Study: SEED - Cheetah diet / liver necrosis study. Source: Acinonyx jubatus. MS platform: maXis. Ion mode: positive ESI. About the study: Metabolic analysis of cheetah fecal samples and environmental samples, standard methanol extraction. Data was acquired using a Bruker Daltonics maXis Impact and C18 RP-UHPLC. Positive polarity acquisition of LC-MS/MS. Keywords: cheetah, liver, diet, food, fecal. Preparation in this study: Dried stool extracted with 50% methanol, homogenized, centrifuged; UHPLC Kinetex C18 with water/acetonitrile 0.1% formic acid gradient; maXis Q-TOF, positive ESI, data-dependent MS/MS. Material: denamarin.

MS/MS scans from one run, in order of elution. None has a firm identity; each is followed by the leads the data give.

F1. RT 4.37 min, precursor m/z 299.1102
- 299.1100: 100 [precursor]
- 211.0559: 12
- 271.0774: 12 [C10H16NaO7+]
- 225.0726: 5 [C9H14NaO5+]
- 179.0315: 4 [C7H8NaO4+]
- 136.0620: 2
- 84.9598: 2
- 158.9262: 2
- 214.9175: 1
Assignment: Composition C12H20NaO7+; not identified further. Likely class: Carboxylic acids and derivatives. Another ion of the same compound would help confirm this. Confidence 0.98.

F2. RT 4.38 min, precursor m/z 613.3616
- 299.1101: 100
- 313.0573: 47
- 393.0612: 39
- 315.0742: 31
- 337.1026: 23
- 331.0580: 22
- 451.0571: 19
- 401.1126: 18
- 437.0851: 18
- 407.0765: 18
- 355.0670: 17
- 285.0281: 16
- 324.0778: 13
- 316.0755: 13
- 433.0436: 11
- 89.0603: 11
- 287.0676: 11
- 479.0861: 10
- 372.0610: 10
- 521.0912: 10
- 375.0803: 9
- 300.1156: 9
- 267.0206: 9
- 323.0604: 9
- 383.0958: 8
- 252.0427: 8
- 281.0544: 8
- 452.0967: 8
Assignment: By mass alone: 89.0603 C4H9O2+. No confident formula. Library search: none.

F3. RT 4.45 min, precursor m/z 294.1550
- 157.0494: 100 [C7H9O4+]
- 115.0390: 37 [C5H7O3+]
- 133.0501: 19 [C5H9O4+]
- 139.0025: 17
- 129.0181: 13 [C5H5O4+]
- 158.0517: 8
- 111.0069: 7 [C5H3O3+]
- 125.0179: 4
- 143.0103: 4
Assignment: [M+NH4]+ of C12H20O7, probably Triethyl citrate, CCOC(=O)CC(O)(CC(=O)OCC)C(=O)OCC. Likely class: Carboxylic acids and derivatives. Confidence 0.84.
Candidates for C12H20O7 [M+NH4]+, with the chance of each: Triethyl citrate, CCOC(=O)CC(O)(CC(=O)OCC)C(=O)OCC (0.84) | none of these (0.16)

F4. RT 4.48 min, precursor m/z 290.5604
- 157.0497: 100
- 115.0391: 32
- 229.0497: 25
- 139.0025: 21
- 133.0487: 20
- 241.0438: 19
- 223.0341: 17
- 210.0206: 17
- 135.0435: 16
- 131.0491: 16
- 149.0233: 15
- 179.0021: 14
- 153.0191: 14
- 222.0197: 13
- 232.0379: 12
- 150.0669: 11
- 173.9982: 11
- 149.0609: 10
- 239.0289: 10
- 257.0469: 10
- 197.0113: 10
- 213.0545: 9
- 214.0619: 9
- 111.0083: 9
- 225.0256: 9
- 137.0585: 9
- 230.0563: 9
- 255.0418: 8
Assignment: No confident formula. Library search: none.

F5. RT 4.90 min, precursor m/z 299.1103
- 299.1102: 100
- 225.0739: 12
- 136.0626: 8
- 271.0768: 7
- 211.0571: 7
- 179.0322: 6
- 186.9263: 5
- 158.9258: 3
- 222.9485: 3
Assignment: Composition C12H20NaO7+; not identified further. Another ion of the same compound would help confirm this.

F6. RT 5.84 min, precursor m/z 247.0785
- 91.0541: 100 [C7H7+]
- 119.0601: 30
- 155.0168: 16 [C7H7O2S+]
- 109.0644: 10 [C7H9O+]
- 92.0574: 9
- 247.0793: 8 [precursor]
- 65.0372: 6
- 139.0195: 6
- 120.0647: 4
- 95.0495: 3
Assignment: Tentatively 1-methyl-4-(4-methylphenyl)sulfonylbenzene, Cc1ccc(S(=O)(=O)c2ccc(C)cc2)cc1 (C14H14O2S, [M+H]+). Likely class: Benzene and substituted derivatives. Confidence 0.54.
Candidates for C14H14O2S [M+H]+, with the chance of each: 1-methyl-4-(4-methylphenyl)sulfonylbenzene, Cc1ccc(S(=O)(=O)c2ccc(C)cc2)cc1 (0.54) | none of these (0.46)

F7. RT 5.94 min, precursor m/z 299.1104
- 299.1102: 100 [precursor]
- 225.0754: 11 [C11H13O5+]
- 211.0566: 11 [C8H12NaO5+]
- 271.0791: 9 [C10H16NaO7+]
- 136.0589: 7
- 95.0851: 5 [C7H11+]
Assignment: Tentatively Triethyl citrate, CCOC(=O)CC(O)(CC(=O)OCC)C(=O)OCC (C12H20O7, [M+Na]+). Likely class: Carboxylic acids and derivatives. Confidence 0.68.
Candidates for C12H20O7 [M+Na]+, with the chance of each: Triethyl citrate, CCOC(=O)CC(O)(CC(=O)OCC)C(=O)OCC (0.68) | none of these (0.32)

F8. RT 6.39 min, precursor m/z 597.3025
- 337.2740: 100 [C21H37O3+]
- 338.2773: 26
- 155.0112: 18 [C3H8O5P+]
- 104.1072: 15
- 263.2369: 10 [C18H31O+]
- 483.2456: 10
- 95.0843: 9
- 173.0210: 5 [C3H10O6P+]
- 335.0754: 5 [C9H20O11P+]
- 149.1330: 5 [C11H17+]
- 147.1172: 5 [C11H15+]
- 121.1013: 4 [C9H13+]
- 337.2131: 4 [C16H34O5P+]
- 261.0383: 4
- 299.1106: 4
- 339.2812: 3
- 542.3240: 3
- 506.7396: 3
Assignment: Tentatively the lipid LPI 18:2 (C27H49O12P, [M+H]+). Confidence 0.65.

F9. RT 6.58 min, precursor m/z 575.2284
- 299.1091: 100 [C12H20NaO7+]
- 300.1133: 23
- 313.2774: 22
- 173.0196: 7
- 155.0090: 6
- 444.9919: 5
- 459.2486: 5
Assignment: Tentative composition C24H40NaO14+. Confidence 0.61.

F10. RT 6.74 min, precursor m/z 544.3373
- 485.2638: 100 [C23H43NaO7P+]
- 486.2671: 27
- 473.2022: 19
- 146.9805: 15
- 104.1050: 14
- 455.1846: 14
- 544.3295: 8
- 339.2880: 8
- 474.2068: 8
- 283.2683: 7
- 456.1820: 7
- 441.2334: 5
Assignment: Ion C26H52NNaO7P+, likely [M+Na]+ of C26H52NO7P; structure open. Likely class: Glycerophospholipids. A better scan would help confirm this. Confidence 0.92.

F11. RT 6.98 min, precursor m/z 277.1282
- 149.0228: 100 [C8H5O3+]
- 157.0500: 83 [C7H9O4+]
- 139.0019: 29
- 129.0197: 20
- 115.0393: 19 [C5H7O3+]
- 133.0492: 17 [C5H9O4+]
- 111.0059: 14
- 121.0245: 7
- 167.0316: 6
- 134.0510: 5
Assignment: Tentatively Triethyl citrate, CCOC(=O)CC(O)(CC(=O)OCC)C(=O)OCC (C12H20O7, [M+H]+). Likely class: Carboxylic acids and derivatives. Confidence 0.62.
Candidates for C12H20O7 [M+H]+, with the chance of each: Triethyl citrate, CCOC(=O)CC(O)(CC(=O)OCC)C(=O)OCC (0.62) | none of these (0.38)

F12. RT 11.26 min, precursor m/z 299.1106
- 299.1098: 100 [precursor]
- 271.0801: 16 [C10H16NaO7+]
- 211.0569: 13 [C8H12NaO5+]
- 213.0638: 5
- 212.0619: 5
Assignment: Tentatively Triethyl citrate, CCOC(=O)CC(O)(CC(=O)OCC)C(=O)OCC (C12H20O7, [M+Na]+). Likely class: Carboxylic acids and derivatives. Confidence 0.58.
Candidates for C12H20O7 [M+Na]+, with the chance of each: Triethyl citrate, CCOC(=O)CC(O)(CC(=O)OCC)C(=O)OCC (0.58) | CCCCOC(=O)CC(O)(CC(=O)OCC)C(=O)O (in silico) (0.03) | none of these (0.39)
